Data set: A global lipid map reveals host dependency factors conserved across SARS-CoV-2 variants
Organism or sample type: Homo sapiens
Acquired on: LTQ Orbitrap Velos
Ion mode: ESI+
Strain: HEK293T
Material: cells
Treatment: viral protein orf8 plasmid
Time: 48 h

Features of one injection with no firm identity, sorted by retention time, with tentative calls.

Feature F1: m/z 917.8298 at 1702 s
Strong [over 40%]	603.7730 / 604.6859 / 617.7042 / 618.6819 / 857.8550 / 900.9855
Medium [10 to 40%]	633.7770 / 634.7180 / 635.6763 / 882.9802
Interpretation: Ion formula probably C57H109N2O6+. This ion alone may not settle the call.

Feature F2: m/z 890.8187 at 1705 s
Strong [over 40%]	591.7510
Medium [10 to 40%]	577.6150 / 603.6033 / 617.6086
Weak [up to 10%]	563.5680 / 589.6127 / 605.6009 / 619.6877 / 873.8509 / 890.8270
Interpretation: Ion formula probably C56H108NO6+.

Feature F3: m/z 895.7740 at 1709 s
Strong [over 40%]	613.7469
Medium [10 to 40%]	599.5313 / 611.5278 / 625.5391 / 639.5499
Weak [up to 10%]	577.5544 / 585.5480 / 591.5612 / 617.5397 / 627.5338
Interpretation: Composition C56H104NaO6+; not identified further. A better scan would help confirm this.

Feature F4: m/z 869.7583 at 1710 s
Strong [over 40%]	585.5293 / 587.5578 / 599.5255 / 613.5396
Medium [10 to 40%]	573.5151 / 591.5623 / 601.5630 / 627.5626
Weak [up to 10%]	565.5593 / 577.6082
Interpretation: Composition C54H102NaO6+; not identified further. A better scan would help confirm this.

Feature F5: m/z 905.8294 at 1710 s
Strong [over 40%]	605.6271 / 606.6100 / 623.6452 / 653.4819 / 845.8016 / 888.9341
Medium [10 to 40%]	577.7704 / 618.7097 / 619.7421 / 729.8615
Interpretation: Ion formula probably C56H109N2O6+. This ion alone may not settle the call.

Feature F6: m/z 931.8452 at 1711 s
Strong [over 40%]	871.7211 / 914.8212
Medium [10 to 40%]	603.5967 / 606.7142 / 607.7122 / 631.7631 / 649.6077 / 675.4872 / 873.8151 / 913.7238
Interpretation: Ion formula probably C58H111N2O6+. This ion alone may not settle the call.

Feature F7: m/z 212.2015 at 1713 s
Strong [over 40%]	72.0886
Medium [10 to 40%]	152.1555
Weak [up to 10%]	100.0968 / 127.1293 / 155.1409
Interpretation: Ion formula probably C13H26NO+. A better scan would help confirm this. Some main peaks are unassigned, so the spectrum may be mixed.

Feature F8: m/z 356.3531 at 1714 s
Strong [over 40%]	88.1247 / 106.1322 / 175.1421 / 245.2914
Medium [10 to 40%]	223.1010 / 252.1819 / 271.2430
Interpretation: Composition C22H46NO2+; not identified further. Some main peaks are unassigned, so the spectrum may be mixed.

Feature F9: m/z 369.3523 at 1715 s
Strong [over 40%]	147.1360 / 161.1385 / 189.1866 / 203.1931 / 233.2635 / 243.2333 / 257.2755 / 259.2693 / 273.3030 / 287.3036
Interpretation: Composition C27H45+; not identified further. A better scan would help confirm this. Some main peaks are unassigned, so the spectrum may be mixed.

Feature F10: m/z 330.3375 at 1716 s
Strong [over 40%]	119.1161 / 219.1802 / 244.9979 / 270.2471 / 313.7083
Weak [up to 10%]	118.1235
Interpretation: Ion formula probably C20H44NO2+. Some main peaks are unassigned, so the spectrum may be mixed.

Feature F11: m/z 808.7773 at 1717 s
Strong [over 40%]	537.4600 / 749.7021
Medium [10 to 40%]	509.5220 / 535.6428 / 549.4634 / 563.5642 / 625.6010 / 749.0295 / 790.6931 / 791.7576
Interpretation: Ion formula probably C51H102NO5+.

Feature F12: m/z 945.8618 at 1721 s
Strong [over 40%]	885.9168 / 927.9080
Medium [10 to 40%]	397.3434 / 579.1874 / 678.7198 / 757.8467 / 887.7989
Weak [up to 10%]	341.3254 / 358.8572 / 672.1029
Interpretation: Ion formula probably C59H113N2O6+. This ion alone may not settle the call.

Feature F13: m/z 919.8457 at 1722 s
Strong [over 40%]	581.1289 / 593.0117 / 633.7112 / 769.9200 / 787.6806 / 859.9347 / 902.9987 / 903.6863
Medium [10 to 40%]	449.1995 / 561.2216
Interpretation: Ion formula probably C57H111N2O6+. This ion alone may not settle the call.

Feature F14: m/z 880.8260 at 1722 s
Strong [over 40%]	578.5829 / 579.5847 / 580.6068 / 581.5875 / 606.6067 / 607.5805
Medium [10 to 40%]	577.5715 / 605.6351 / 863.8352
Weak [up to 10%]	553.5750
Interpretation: Ion formula probably C55H108NO6+. What was isolated is the M+2 isotope of that ion.

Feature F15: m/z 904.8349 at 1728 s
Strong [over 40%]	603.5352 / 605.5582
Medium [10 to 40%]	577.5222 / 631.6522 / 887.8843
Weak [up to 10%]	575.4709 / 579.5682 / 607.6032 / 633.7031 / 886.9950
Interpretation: Composition C57H110NO6+; not identified further. A better scan would help confirm this.

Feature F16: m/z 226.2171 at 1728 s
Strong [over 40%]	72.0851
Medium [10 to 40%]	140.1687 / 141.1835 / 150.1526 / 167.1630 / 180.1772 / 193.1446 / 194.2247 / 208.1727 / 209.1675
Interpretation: Ion formula probably C14H28NO+. A better scan would help confirm this. Some main peaks are unassigned, so the spectrum may be mixed.

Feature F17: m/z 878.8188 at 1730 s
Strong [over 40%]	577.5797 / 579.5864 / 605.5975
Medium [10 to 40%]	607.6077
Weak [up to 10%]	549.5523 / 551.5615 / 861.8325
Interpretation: Ion formula probably C55H108NO6+. A better scan would help confirm this.

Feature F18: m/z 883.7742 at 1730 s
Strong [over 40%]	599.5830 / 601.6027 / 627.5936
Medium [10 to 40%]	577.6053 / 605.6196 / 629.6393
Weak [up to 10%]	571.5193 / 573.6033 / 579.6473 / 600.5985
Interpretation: Composition C55H104NaO6+; not identified further. A better scan would help confirm this.

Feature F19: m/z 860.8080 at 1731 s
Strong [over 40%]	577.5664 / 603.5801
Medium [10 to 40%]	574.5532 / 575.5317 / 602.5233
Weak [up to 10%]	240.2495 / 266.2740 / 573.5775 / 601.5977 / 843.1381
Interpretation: Ion formula probably C55H106NO5+. A better scan would help confirm this.

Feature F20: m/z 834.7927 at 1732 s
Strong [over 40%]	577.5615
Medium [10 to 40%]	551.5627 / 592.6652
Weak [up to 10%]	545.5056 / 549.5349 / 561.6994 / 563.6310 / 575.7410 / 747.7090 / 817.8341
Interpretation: Ion formula probably C53H104NO5+. A better scan would help confirm this.

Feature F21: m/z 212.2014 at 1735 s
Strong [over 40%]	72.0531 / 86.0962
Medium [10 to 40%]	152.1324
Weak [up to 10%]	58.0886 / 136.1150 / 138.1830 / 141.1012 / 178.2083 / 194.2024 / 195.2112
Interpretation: Ion formula probably C13H26NO+. Some main peaks are unassigned, so the spectrum may be mixed.

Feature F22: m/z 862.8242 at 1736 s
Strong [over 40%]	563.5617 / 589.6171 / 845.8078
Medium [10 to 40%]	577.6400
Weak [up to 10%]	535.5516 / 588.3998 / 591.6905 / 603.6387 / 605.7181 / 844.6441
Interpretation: Ion formula probably C55H108NO5+. A better scan would help confirm this.

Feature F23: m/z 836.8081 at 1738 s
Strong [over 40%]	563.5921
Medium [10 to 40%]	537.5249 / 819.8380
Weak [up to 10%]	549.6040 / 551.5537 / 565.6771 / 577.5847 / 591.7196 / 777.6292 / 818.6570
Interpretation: Ion formula probably C53H106NO5+.

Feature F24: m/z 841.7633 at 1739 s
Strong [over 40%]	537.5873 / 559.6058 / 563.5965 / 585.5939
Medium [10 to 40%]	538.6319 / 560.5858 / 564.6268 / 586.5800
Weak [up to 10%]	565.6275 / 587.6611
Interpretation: Composition C53H102NaO5+; not identified further. This ion alone may not settle the call.

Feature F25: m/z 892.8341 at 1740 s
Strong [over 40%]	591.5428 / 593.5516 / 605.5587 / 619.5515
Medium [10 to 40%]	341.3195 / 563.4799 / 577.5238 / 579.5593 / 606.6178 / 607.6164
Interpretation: Ion formula probably C56H110NO6+. A better scan would help confirm this.

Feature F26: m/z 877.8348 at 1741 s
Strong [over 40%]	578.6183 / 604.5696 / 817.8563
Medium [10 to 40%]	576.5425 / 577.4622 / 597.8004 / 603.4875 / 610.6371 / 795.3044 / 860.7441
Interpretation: Ion formula probably C55H109N2O5+. A better scan would help confirm this.

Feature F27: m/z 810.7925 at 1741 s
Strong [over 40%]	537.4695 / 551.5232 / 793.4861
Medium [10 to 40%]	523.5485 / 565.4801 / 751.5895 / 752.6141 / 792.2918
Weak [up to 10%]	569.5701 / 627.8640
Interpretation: Ion formula probably C51H104NO5+. Some main peaks are unassigned, so the spectrum may be mixed.

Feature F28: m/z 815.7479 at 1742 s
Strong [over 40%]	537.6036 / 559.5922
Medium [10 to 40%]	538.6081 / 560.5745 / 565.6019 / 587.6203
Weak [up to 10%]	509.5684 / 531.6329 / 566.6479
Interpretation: Ion formula probably C51H100NaO5+. This ion alone may not settle the call.

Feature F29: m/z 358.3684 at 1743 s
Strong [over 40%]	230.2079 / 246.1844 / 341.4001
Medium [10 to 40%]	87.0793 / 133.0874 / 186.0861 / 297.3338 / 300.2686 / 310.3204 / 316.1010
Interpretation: Ion formula probably C22H48NO2+. Some main peaks are unassigned, so the spectrum may be mixed.

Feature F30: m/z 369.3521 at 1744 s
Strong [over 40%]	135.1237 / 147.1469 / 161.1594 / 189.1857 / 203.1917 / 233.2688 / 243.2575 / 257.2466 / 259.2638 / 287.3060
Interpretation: Composition C27H45+; not identified further. A better scan would help confirm this. Some main peaks are unassigned, so the spectrum may be mixed.

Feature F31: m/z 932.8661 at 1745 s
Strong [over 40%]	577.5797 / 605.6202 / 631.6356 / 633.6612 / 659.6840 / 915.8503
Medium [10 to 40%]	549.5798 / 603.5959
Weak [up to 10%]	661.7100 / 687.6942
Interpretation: Ion formula probably C59H114NO6+.

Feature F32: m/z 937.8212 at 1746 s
Strong [over 40%]	627.6049 [C41H80NaO2+] / 653.6188 / 655.6421 [C45H83O2+] / 681.6273
Medium [10 to 40%]	599.5743 [C39H76NaO2+] / 625.5949 [C43H77O2+] / 633.6376
Weak [up to 10%]	571.5693 [C36H75O4+] / 605.6395 / 683.6437
Interpretation: Likely formula C59H110O6 ([M+Na]+, ion C59H110NaO6+). A better scan would help confirm this.

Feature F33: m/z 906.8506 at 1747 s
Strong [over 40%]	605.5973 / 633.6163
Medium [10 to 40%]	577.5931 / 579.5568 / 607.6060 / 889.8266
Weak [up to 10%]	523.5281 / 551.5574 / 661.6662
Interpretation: Composition C57H112NO6+; not identified further. A better scan would help confirm this.

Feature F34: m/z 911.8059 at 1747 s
Strong [over 40%]	911.8064 [precursor]
Medium [10 to 40%]	605.5521 [C39H73O4+] / 627.5339 [C39H72NaO4+]
Weak [up to 10%]	579.5362 [C37H71O4+] / 606.5556 / 607.5674 [C39H75O4+] / 628.5374 / 629.5497 [C39H74NaO4+] / 633.5829 / 655.5654 [C41H76NaO4+]
Interpretation: Likely formula C57H108O6 ([M+Na]+, ion C57H108NaO6+).
